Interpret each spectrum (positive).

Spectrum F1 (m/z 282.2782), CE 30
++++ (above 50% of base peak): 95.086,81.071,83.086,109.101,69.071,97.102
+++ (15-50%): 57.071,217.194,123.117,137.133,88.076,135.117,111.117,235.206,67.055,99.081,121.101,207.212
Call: Ion formula probably C18H36NO+. Another ion of the same compound would help confirm this. (p = 0.90). Retention 989 s.

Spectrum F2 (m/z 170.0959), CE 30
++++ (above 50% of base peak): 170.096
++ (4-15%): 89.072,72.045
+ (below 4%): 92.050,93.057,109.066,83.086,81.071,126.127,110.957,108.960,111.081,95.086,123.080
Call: Ion formula C12H12N+; adduct and structure open. Retention 985 s.

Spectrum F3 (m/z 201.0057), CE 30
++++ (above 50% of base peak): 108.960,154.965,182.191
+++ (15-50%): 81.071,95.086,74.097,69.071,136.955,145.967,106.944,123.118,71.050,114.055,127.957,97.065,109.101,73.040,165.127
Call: Likely metal adduct ion. (p = 0.55). Retention 985 s.

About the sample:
Sample origin: Homo sapiens
Mass spectrometer: Agilent 6545 QTOF
Sample: extract: 80% methanol; strain: MDA-MB-231; genotype: control (empty vector); material: breast cancer cells; chromatography: Reversed phase; Agilent InfityLab Poroshell 120 SB-C18 (100 x 2.1mm, 2.7um)
Dataset: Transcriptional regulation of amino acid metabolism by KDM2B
